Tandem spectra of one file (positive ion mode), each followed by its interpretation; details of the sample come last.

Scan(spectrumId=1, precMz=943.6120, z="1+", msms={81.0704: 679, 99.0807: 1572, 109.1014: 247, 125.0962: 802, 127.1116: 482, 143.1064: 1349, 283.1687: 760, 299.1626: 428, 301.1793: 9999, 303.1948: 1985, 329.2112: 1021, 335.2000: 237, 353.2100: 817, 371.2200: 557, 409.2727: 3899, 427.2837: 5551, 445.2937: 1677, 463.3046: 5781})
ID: Tentative composition C54H87O13+. This ion alone may not settle the call. Estimated probability 0.88. Observed at 4.4 min.
Peak formulas, by exact mass: 81.0704 C6H9+; 99.0807 C6H11O+; 125.0962 C8H13O+; 127.1116 C8H15O+; 143.1064 C8H15O2+; 283.1687 C19H23O2+; 301.1793 C19H25O3+; 303.1948 C19H27O3+; 329.2112 C21H29O3+; 353.2100 C23H29O3+; 409.2727 C27H37O3+; 427.2837 C27H39O4+; 445.2937 C27H41O5+; 463.3046 C27H43O6+

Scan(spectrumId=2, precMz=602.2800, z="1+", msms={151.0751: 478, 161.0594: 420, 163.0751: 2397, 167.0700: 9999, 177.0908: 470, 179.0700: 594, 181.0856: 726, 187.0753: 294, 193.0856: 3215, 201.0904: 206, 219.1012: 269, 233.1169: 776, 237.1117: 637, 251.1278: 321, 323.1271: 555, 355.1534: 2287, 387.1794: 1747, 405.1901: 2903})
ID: Tentatively COc1cc(CC(CO)C(COC2OC(CO)C(O)C(O)C2O)Cc2cc(OC)c(O)c(OC)c2)cc(OC)c1O or a related isomer (C28H40O13, [M+NH4]+). Likely class: Lignan glycosides. Estimated probability 0.51. Observed at 4.3 min.
Possible structures for C28H40O13 [M+NH4]+ (probability): COc1cc(CC(CO)C(COC2OC(CO)C(O)C(O)C2O)Cc2cc(OC)c(O)c(OC)c2)cc(OC)c1O (23%); COCC(Cc1cc(OC)c(O)c(OC)c1)C(COC1OC(CO)C(O)C(O)C1O)Cc1cc(O)c(O)c(OC)c1 (4%); COc1cc(CC(CO)C(CO)Cc2cc(OC)c(OC3OC(CO)C(O)C(O)C3O)c(OC)c2)cc(OC)c1O (3%); none of these (70%)
Peak formulas, by exact mass: 151.0751 C9H11O2+; 161.0594 C10H9O2+; 163.0751 C10H11O2+; 167.0700 C9H11O3+; 177.0908 C11H13O2+; 179.0700 C10H11O3+; 181.0856 C10H13O3+; 193.0856 C11H13O3+; 233.1169 C14H17O3+; 237.1117 C13H17O4+; 323.1271 C20H19O4+; 405.1901 C22H29O7+

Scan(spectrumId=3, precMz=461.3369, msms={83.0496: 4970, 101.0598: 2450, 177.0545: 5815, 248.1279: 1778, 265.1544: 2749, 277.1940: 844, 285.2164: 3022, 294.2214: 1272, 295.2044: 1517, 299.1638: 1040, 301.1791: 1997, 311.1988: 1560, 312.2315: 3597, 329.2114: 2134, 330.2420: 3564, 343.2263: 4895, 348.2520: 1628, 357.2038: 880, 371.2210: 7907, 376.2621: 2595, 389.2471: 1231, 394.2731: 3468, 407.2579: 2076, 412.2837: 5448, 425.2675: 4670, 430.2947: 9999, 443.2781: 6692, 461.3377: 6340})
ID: Likely formula C27H44N2O4 ([M+H]+, ion C27H45N2O4+). A better scan would help confirm this. Estimated probability 0.76. Observed at 4.3 min.
Peak formulas, by exact mass: 83.0496 C5H7O+; 101.0598 C5H9O2+; 177.0545 C10H9O3+; 248.1279 C14H18NO3+; 265.1544 C14H21N2O3+; 285.2164 C15H29N2O3+; 301.1791 C19H25O3+; 312.2315 C21H30NO+; 329.2114 C21H29O3+; 330.2420 C21H32NO2+; 343.2263 C22H31O3+; 394.2731 C26H36NO2+ (loss of CH9NO2); 412.2837 C26H38NO3+ (loss of CH7NO); 430.2947 C26H40NO4+ (loss of CH5N); 461.3377 C27H45N2O4+ (precursor)

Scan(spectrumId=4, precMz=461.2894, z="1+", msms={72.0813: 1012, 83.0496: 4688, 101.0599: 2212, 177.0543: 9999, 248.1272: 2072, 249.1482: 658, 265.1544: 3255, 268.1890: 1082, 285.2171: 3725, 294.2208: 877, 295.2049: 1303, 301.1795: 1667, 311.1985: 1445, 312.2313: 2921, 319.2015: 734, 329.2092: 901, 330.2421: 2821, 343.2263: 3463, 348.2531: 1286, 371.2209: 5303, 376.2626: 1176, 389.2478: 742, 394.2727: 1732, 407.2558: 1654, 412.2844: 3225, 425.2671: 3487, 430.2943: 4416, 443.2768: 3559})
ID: Composition C27H41O6+; not identified further. Observed at 4.3 min.

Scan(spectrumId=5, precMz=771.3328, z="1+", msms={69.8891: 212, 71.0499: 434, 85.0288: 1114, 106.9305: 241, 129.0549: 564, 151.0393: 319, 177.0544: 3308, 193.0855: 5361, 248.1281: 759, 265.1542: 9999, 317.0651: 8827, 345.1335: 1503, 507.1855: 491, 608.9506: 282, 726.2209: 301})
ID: Small ions: 129.0549 C6H9O3+, 85.0288 C4H5O2+. No formula scored well. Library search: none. Observed at 4.3 min.

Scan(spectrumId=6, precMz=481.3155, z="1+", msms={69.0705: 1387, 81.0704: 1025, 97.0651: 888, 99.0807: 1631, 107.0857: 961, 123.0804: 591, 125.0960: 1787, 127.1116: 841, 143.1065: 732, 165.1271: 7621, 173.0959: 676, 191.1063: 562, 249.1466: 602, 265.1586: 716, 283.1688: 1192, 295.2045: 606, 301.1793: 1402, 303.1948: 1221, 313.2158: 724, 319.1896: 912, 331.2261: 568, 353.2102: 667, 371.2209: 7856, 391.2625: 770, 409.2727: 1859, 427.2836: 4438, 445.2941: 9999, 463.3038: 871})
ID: Likely Ecdysterone, CC(C)(O)CCC(O)C(C)(O)C1CCC2(O)C3=CC(=O)C4CC(O)C(O)CC4(C)C3CCC12C (C27H44O7, [M+H]+). Likely class: Steroids and steroid derivatives. Estimated probability 0.78. Observed at 4.4 min.
Possible structures for C27H44O7 [M+H]+ (probability): Ecdysterone, CC(C)(O)CCC(O)C(C)(O)C1CCC2(O)C3=CC(=O)C4CC(O)C(O)CC4(C)C3CCC12C (78%); CC(C)(O)CCC(O)C(C)(O)C1CCC(=O)C23CC(=O)C4CC(O)C(O)CC4(C)C2CCC13C (3%); none of these (19%)
Peak formulas, by exact mass: 69.0705 C5H9+; 81.0704 C6H9+; 97.0651 C6H9O+; 99.0807 C6H11O+; 107.0857 C8H11+; 123.0804 C8H11O+; 125.0960 C8H13O+; 127.1116 C8H15O+; 143.1065 C8H15O2+; 165.1271 C11H17O+; 173.0959 C12H13O+; 191.1063 C12H15O2+; 303.1948 C19H27O3+; 319.1896 C19H27O4+ from *C1CCC2(O)C3=CC(=O)C4CC(O)C(O)CC4(C)C3CCC12C; 331.2261 C21H31O3+; 391.2625 C27H35O2+ (loss of H10O5); 409.2727 C27H37O3+ (loss of H8O4); 427.2836 C27H39O4+ (loss of 3 H2O); 445.2941 C27H41O5+ (loss of 2 H2O); 463.3038 C27H43O6+ (loss of H2O)

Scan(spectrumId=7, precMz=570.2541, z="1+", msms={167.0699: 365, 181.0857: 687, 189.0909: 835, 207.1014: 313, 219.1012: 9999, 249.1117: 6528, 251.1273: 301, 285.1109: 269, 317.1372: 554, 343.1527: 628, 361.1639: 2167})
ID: Tentatively 5'-Methoxyisolariciresinol 3alpha-O-beta-glucopyranoside, COc1cc2c(cc1O)C(c1cc(OC)c(O)c(OC)c1)C(COC1OC(CO)C(O)C(O)C1O)C(CO)C2 or a related isomer (C27H36O12, [M+NH4]+). Estimated probability 0.52. Observed at 4.3 min.
Peak formulas, by exact mass: 181.0857 C10H13O3+; 189.0909 C12H13O2+; 219.1012 C13H15O3+; 249.1117 C14H17O4+; 317.1372 C18H21O5+; 361.1639 C20H25O6+

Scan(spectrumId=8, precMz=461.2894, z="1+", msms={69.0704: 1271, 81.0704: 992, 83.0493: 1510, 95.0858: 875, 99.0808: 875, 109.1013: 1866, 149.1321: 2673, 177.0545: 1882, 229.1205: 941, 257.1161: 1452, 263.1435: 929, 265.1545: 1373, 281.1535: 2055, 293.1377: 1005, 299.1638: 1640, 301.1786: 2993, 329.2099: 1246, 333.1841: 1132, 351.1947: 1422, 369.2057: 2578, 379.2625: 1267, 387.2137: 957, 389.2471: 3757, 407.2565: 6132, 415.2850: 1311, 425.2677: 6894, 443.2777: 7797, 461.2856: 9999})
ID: Mass differences fit 2 H2O to 425.2677, CH2O2 to 415.2850. Small ions: 149.1321 C11H17+, 109.1013 C8H13+, 99.0808 C6H11O+, 95.0858 C7H11+, 83.0493 C5H7O+. No formula scored well. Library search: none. Observed at 4.4 min.

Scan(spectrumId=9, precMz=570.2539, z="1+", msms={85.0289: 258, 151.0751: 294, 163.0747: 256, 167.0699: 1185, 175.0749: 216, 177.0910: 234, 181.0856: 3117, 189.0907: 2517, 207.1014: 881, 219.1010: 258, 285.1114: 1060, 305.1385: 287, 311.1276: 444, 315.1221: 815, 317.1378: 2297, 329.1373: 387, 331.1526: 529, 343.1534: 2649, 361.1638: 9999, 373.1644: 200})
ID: Tentatively COc1cc(C2Oc3c(OC)cc(CCCO)cc3C2COC2OC(CO)C(O)C(O)C2O)cc(OC)c1O or a related isomer (C27H36O12, [M+NH4]+). Likely class: 2-arylbenzofuran flavonoids. Estimated probability 0.52. Observed at 4.5 min.
Peak formulas, by exact mass: 167.0699 C9H11O3+; 181.0856 C10H13O3+; 189.0907 C12H13O2+; 207.1014 C12H15O3+; 285.1114 C17H17O4+; 311.1276 C19H19O4+; 315.1221 C18H19O5+; 317.1378 C18H21O5+; 343.1534 C20H23O5+; 361.1638 C20H25O6+

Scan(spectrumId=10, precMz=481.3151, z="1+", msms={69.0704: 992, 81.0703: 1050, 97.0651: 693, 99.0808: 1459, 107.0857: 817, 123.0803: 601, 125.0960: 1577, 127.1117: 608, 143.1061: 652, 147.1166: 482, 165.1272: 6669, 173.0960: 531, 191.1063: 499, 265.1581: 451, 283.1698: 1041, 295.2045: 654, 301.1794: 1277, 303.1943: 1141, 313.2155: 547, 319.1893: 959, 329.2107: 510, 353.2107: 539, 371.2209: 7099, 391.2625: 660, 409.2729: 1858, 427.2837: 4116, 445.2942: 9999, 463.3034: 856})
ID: Likely Ecdysterone, CC(C)(O)CCC(O)C(C)(O)C1CCC2(O)C3=CC(=O)C4CC(O)C(O)CC4(C)C3CCC12C (C27H44O7, [M+H]+). Likely class: Steroids and steroid derivatives. Estimated probability 0.78. Observed at 4.4 min.
Possible structures for C27H44O7 [M+H]+ (probability): Ecdysterone, CC(C)(O)CCC(O)C(C)(O)C1CCC2(O)C3=CC(=O)C4CC(O)C(O)CC4(C)C3CCC12C (78%); CC(C)(O)CCC(O)C(C)(O)C1CCC(=O)C23CC(=O)C4CC(O)C(O)CC4(C)C2CCC13C (3%); none of these (19%)
Peak formulas, by exact mass: 69.0704 C5H9+; 81.0703 C6H9+; 97.0651 C6H9O+; 99.0808 C6H11O+; 107.0857 C8H11+; 123.0803 C8H11O+; 125.0960 C8H13O+; 127.1117 C8H15O+; 143.1061 C8H15O2+; 147.1166 C11H15+; 165.1272 C11H17O+; 173.0960 C12H13O+; 191.1063 C12H15O2+; 319.1893 C19H27O4+ from *C1CCC2(O)C3=CC(=O)C4CC(O)C(O)CC4(C)C3CCC12C; 391.2625 C27H35O2+ (loss of H10O5); 409.2729 C27H37O3+ (loss of H8O4); 427.2837 C27H39O4+ (loss of 3 H2O); 445.2942 C27H41O5+ (loss of 2 H2O)

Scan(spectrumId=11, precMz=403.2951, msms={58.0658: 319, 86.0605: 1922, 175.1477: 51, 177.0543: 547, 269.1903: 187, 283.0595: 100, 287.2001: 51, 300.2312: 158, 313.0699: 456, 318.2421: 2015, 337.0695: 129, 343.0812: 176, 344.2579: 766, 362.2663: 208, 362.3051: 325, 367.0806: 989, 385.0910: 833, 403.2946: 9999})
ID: Tentative composition C24H39N2O3+. Estimated probability 0.65. Observed at 4.3 min.
Peak formulas, by exact mass: 58.0658 C3H8N+; 86.0605 C4H8NO+; 177.0543 C10H9O3+; 269.1903 C19H25O+; 300.2312 C20H30NO+; 318.2421 C20H32NO2+ (loss of C4H7NO); 344.2579 C22H34NO2+ (loss of C2H5NO); 403.2946 C24H39N2O3+ (precursor)

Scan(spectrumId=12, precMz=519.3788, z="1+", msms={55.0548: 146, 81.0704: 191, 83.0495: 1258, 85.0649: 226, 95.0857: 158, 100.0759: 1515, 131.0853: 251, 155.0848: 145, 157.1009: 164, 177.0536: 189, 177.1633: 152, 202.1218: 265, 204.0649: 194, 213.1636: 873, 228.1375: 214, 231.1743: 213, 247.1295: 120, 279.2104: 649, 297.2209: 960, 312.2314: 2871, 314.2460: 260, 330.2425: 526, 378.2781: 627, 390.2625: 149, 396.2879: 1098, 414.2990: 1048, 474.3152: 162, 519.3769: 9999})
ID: Likely formula C30H50N2O5 ([M+H]+, ion C30H51N2O5+). Likely class: Steroids and steroid derivatives. Estimated probability 0.75. Observed at 4.4 min.
Peak formulas, by exact mass: 55.0548 C4H7+; 81.0704 C6H9+; 83.0495 C5H7O+; 85.0649 C5H9O+; 95.0857 C7H11+; 100.0759 C5H10NO+; 131.0853 C10H11+; 155.0848 C12H11+; 157.1009 C12H13+; 177.0536 C10H9O3+; 177.1633 C13H21+; 202.1218 C13H16NO+; 204.0649 C11H10NO3+; 213.1636 C16H21+; 228.1375 C15H18NO+; 231.1743 C16H23O+; 247.1295 C10H19N2O5+; 279.2104 C21H27+; 297.2209 C21H29O+; 312.2314 C21H30NO+; 330.2425 C21H32NO2+; 396.2879 C23H40O5+•; 414.2990 C26H40NO3+; 519.3769 C30H51N2O5+ (precursor)

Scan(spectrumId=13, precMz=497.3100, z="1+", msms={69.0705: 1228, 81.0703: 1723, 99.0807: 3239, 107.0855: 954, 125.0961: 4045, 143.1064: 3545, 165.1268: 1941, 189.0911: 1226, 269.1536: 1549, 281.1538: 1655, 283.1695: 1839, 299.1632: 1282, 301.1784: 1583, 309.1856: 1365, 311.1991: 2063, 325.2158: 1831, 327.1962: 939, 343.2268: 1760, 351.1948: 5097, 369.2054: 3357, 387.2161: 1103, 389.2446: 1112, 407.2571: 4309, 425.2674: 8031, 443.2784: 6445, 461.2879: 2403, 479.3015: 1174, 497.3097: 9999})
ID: Likely formula C27H44O8 ([M+H]+, ion C27H45O8+). Likely class: Steroids and steroid derivatives. Estimated probability 0.88. Observed at 4.4 min.
Possible structures for C27H44O8 [M+H]+ (probability): Turkesterone, CC(C)(O)CCC(O)C(C)(O)C1CCC2(O)C3=CC(=O)C4CC(O)C(O)CC4(C)C3C(O)CC12C (10%); CC(C)(O)CCC(O)C(C)(O)C1CCC2(O)C3=CC(=O)C4(O)CC(O)C(O)CC4(C)C3CCC12C (6%); none of these (84%)
Peak formulas, by exact mass: 69.0705 C5H9+; 81.0703 C6H9+; 99.0807 C6H11O+; 107.0855 C8H11+; 125.0961 C8H13O+; 143.1064 C8H15O2+; 165.1268 C11H17O+; 189.0911 C12H13O2+; 269.1536 C18H21O2+; 407.2571 C27H35O3+ (loss of H10O5); 425.2674 C27H37O4+ (loss of H8O4); 443.2784 C27H39O5+ (loss of 3 H2O); 497.3097 C27H45O8+ (precursor)

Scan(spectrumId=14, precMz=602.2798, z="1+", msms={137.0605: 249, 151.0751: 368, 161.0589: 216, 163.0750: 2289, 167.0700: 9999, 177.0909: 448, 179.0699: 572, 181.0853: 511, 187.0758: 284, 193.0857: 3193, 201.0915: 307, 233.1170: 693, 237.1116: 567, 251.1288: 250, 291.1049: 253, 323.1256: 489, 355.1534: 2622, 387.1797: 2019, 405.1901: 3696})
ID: Tentatively COc1cc(CC(CO)C(COC2OC(CO)C(O)C(O)C2O)Cc2cc(OC)c(O)c(OC)c2)cc(OC)c1O or a related isomer (C28H40O13, [M+NH4]+). Likely class: Lignan glycosides. Estimated probability 0.51. Observed at 4.3 min.
Possible structures for C28H40O13 [M+NH4]+ (probability): COc1cc(CC(CO)C(COC2OC(CO)C(O)C(O)C2O)Cc2cc(OC)c(O)c(OC)c2)cc(OC)c1O (23%); COCC(Cc1cc(OC)c(O)c(OC)c1)C(COC1OC(CO)C(O)C(O)C1O)Cc1cc(O)c(O)c(OC)c1 (4%); COc1cc(CC(CO)C(CO)Cc2cc(OC)c(OC3OC(CO)C(O)C(O)C3O)c(OC)c2)cc(OC)c1O (3%); none of these (70%)
Peak formulas, by exact mass: 163.0750 C10H11O2+; 167.0700 C9H11O3+; 177.0909 C11H13O2+; 179.0699 C10H11O3+; 181.0853 C10H13O3+; 193.0857 C11H13O3+; 233.1170 C14H17O3+; 237.1116 C13H17O4+; 405.1901 C22H29O7+

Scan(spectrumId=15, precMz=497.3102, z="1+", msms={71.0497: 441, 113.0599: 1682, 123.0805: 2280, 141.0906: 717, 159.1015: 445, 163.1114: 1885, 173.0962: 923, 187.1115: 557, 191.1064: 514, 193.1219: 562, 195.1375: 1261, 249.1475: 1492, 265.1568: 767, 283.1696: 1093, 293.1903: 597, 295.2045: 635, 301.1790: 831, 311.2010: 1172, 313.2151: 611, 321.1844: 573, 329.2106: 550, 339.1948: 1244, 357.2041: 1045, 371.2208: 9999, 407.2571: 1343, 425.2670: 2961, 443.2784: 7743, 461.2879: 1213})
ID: Composition C27H45O8+; not identified further. Observed at 4.2 min.

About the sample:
Organism: Sarcococca ruscifolia
Instrument: Orbitrap Fusion
Study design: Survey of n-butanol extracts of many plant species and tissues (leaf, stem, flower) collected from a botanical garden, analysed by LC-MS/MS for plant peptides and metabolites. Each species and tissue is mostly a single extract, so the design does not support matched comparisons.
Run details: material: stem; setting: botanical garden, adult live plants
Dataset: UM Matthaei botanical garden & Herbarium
